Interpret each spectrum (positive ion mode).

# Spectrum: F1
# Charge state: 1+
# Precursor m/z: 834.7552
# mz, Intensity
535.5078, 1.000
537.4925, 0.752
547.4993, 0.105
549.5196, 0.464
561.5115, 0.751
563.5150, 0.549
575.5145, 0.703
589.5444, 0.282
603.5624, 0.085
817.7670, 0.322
The ion is C52H100NO6+. This scan alone may not settle the call. Elutes at 1647 s.
Peaks: 535.5078 = C35H67O3+; 547.4993 = C35H65NO3+•; 561.5115 = C33H69O6+; 589.5444 = C38H71NO3+•

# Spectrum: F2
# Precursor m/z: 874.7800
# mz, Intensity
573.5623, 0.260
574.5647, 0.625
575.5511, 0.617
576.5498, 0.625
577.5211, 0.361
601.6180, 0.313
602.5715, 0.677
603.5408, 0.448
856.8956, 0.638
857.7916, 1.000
Ion formula probably C55H102NO6+. The selected precursor is its M+2 isotope peak. Elutes at 1635 s.

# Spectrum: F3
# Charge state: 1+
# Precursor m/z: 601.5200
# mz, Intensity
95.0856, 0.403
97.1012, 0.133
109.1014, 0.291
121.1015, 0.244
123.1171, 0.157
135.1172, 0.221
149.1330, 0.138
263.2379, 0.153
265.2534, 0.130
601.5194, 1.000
Ion formula probably C39H69O4+. Elutes at 1647 s.
Peaks: 95.0856 = C7H11+; 97.1012 = C7H13+; 109.1014 = C8H13+; 121.1015 = C9H13+; 123.1171 = C9H15+; 135.1172 = C10H15+; 149.1330 = C11H17+; 263.2379 = C18H31O+; 265.2534 = C18H33O+; 601.5194 = C39H69O4+ precursor

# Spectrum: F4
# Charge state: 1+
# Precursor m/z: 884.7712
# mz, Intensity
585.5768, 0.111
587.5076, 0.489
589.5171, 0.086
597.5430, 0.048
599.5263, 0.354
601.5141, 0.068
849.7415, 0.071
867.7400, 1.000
Ion formula probably C56H102NO6+. This scan alone may not settle the call. Elutes at 1625 s.

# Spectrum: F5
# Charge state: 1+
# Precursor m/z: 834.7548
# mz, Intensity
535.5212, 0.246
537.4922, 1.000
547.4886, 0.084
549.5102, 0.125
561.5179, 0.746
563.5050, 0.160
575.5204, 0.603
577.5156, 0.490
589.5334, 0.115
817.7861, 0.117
Ion formula probably C52H100NO6+. This scan alone may not settle the call. Elutes at 1655 s.

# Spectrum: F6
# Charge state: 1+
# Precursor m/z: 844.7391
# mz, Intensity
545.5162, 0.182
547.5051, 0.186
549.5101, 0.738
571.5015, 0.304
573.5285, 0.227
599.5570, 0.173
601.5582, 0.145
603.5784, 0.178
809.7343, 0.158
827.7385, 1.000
Ion formula probably C53H98NO6+. Elutes at 1620 s.
Peaks: 545.5162 = C33H69O5+; 601.5582 = C40H73O3+; 827.7385 = C53H97NO5+•

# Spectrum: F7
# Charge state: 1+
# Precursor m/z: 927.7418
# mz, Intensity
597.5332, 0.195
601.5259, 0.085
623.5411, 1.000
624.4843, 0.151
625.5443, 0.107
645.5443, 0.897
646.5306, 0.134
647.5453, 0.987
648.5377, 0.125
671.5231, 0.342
Likely formula C59H100O6 ([M+Na]+, ion C59H100NaO6+). This scan alone may not settle the call. Elutes at 1633 s.

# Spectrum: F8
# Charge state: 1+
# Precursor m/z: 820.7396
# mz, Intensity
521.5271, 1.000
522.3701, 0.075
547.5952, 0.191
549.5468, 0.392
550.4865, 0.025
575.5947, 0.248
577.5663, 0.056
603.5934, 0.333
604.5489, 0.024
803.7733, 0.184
Ion formula probably C51H98NO6+. Elutes at 1629 s.

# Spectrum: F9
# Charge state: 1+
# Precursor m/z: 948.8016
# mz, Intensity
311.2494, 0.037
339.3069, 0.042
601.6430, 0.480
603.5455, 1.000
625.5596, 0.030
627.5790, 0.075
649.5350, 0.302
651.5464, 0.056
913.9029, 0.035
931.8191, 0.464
The ion is C61H106NO6+. Elutes at 1643 s.

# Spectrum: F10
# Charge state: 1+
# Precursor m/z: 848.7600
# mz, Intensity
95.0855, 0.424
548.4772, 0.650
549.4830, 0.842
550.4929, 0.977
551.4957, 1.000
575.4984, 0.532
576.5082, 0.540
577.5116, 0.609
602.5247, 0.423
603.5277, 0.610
Ion formula probably C53H100NO6+. The selected precursor is its M+2 isotope peak. Elutes at 1633 s.

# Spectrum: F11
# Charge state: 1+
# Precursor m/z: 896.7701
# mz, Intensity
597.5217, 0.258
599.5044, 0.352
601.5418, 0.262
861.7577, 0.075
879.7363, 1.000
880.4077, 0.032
The ion is C57H102NO6+. Elutes at 1620 s.

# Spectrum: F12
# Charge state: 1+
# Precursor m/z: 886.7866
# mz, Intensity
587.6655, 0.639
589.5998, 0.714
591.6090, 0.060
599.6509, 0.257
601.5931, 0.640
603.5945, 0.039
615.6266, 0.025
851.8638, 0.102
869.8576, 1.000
Ion formula probably C56H104NO6+. Elutes at 1649 s.

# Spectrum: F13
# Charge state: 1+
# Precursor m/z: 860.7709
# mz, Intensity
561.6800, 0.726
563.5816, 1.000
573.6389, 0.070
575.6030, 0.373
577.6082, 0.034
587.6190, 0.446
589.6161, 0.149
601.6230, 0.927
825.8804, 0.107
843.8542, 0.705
The ion is C54H102NO6+. This scan alone may not settle the call. Elutes at 1649 s.

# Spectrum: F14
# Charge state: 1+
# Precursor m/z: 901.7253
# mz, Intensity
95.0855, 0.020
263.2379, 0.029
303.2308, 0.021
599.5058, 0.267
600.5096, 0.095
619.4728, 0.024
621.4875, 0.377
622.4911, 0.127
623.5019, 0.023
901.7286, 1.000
Ion formula probably C57H98NaO6+. Elutes at 1612 s.
Peaks: 95.0855 = C7H11+; 263.2379 = C18H31O+; 303.2308 = C18H32NaO2+; 599.5058 = C39H67O4+; 901.7286 = C57H98NaO6+ precursor

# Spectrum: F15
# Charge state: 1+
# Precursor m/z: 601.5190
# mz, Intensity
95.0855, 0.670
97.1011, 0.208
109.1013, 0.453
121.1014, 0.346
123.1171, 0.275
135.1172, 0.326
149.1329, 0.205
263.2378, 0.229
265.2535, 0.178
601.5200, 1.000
Ion formula probably C39H69O4+. Elutes at 1637 s.
Peaks: 95.0855 = C7H11+; 97.1011 = C7H13+; 109.1013 = C8H13+; 121.1014 = C9H13+; 123.1171 = C9H15+; 135.1172 = C10H15+; 149.1329 = C11H17+; 263.2378 = C18H31O+; 265.2535 = C18H33O+; 601.5200 = C39H69O4+ precursor

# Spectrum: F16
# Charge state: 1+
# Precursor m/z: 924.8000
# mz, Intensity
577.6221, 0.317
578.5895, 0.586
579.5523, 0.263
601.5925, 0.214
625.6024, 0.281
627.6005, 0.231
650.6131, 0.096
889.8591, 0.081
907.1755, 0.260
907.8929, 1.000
Ion formula probably C59H106NO6+. Elutes at 1645 s.

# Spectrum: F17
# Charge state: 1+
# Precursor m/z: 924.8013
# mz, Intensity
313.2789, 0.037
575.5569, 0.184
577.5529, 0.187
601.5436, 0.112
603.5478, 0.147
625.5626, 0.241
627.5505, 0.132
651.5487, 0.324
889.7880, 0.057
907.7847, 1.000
The ion is C59H106NO6+. This scan alone may not settle the call. Elutes at 1653 s.

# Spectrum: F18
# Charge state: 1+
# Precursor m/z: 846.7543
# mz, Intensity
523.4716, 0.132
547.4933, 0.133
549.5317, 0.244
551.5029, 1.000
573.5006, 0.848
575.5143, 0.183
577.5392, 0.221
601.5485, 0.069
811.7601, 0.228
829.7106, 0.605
Ion formula probably C53H100NO6+. Elutes at 1651 s.

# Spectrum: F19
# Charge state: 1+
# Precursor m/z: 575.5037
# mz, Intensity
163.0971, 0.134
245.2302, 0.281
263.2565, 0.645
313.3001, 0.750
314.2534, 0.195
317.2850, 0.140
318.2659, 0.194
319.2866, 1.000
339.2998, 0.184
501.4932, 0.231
Ion formula probably C37H67O4+. Elutes at 1647 s.

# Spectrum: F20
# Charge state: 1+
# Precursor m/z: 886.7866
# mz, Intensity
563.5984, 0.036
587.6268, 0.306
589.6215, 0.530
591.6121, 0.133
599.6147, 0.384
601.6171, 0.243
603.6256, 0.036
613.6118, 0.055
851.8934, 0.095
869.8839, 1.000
Ion formula probably C56H104NO6+. Elutes at 1657 s.

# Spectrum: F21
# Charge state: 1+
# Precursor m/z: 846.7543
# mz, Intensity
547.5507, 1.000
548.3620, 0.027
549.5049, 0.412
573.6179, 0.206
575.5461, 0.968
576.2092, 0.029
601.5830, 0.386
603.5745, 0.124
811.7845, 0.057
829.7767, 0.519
The ion is C53H100NO6+. This scan alone may not settle the call. Elutes at 1631 s.

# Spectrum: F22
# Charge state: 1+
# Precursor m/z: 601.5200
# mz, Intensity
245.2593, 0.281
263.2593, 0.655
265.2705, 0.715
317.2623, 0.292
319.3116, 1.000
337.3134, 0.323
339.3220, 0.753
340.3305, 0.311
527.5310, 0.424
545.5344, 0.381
Ion formula probably C39H69O4+. This scan alone may not settle the call. Elutes at 1647 s.

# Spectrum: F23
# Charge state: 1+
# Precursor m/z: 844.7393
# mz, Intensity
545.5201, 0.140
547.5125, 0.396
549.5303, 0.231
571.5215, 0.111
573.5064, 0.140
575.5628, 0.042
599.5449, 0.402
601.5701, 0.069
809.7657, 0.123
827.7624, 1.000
The ion is C53H98NO6+. This scan alone may not settle the call. Elutes at 1611 s.

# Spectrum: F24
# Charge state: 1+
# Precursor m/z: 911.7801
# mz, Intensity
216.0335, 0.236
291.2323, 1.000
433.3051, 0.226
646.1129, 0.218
Ion formula probably C57H103N2O6+. This ion alone may not settle the call. Elutes at 1616 s.
Peaks: 291.2323 = C19H31O2+; 433.3051 = C25H41N2O4+

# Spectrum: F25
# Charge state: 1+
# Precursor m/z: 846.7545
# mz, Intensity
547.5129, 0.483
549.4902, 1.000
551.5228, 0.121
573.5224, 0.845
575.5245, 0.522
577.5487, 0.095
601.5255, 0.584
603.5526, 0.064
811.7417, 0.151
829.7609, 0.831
Ion formula probably C53H100NO6+. Elutes at 1640 s.
Peaks: 549.4902 = C35H65O4+; 573.5224 = C38H69O3+; 575.5245 = C34H71O6+; 811.7417 = C53H97NO4+•

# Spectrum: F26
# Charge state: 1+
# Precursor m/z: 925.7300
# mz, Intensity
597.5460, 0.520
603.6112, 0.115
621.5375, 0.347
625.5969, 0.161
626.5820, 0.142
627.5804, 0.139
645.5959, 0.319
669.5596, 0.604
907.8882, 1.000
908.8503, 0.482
The ion is C59H98NaO6+. This scan alone may not settle the call. Elutes at 1625 s.
Peaks: 597.5460 = C37H73O5+; 603.6112 = C41H79O2+; 626.5820 = C46H74+•

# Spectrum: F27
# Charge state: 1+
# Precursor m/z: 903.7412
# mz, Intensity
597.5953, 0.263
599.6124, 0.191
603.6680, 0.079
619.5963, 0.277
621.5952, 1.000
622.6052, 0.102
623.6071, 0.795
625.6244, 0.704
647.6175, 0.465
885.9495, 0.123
Likely formula C57H100O6 ([M+Na]+, ion C57H100NaO6+). This scan alone may not settle the call. Elutes at 1651 s.
Peaks: 625.6244 = C42H82NaO+

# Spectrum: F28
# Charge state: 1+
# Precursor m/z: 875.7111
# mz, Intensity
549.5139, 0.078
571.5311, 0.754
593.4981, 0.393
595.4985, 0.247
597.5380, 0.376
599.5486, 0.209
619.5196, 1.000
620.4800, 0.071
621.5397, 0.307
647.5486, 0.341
The ion is C55H96NaO6+. This scan alone may not settle the call. Elutes at 1627 s.

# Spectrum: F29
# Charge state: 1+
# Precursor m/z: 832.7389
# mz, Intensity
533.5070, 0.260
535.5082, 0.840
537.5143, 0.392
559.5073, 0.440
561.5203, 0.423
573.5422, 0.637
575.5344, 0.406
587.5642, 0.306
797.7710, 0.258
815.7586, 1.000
Ion formula probably C52H98NO6+. Elutes at 1624 s.

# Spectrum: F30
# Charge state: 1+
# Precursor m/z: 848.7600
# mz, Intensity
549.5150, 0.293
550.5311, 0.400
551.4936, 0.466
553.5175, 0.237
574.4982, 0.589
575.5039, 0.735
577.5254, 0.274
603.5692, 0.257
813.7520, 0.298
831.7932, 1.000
Ion formula probably C53H100NO6+. The selected precursor is its M+2 isotope peak. Elutes at 1643 s.

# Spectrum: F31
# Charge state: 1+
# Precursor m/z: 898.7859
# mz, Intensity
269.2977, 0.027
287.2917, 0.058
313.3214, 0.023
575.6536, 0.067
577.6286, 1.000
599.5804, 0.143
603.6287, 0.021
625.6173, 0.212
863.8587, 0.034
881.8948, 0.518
Ion formula probably C57H104NO6+. Elutes at 1657 s.
Peaks: 577.6286 = C40H81O+; 625.6173 = C43H79NO+•

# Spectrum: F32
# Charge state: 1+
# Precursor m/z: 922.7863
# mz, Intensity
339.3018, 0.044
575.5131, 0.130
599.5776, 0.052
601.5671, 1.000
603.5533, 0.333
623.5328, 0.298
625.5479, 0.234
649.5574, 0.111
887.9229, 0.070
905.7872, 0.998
The ion is C59H104NO6+. Class: Glycerolipids. This scan alone may not settle the call. Elutes at 1635 s.
Peaks: 599.5776 = C41H75O2+; 603.5533 = C43H71O+; 649.5574 = C44H73O3+; 905.7872 = C59H103NO5+•

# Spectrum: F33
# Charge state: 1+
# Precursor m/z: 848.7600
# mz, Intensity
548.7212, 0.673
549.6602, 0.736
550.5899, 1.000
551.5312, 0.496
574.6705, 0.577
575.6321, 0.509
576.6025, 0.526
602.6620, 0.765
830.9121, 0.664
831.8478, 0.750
Ion formula probably C53H100NO6+. The selected precursor is its M+2 isotope peak. Elutes at 1633 s.

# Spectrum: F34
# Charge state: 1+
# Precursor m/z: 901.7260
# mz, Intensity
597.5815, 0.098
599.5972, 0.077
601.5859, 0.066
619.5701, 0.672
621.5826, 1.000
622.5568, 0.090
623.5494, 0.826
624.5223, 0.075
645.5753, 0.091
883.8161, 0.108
Likely formula C57H98O6 ([M+Na]+, ion C57H98NaO6+). This scan alone may not settle the call. Elutes at 1621 s.
Peaks: 597.5815 = C38H77O4+; 599.5972 = C38H79O4+; 619.5701 = C40H75O4+

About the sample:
Acquired on: LTQ Velos ETD
Run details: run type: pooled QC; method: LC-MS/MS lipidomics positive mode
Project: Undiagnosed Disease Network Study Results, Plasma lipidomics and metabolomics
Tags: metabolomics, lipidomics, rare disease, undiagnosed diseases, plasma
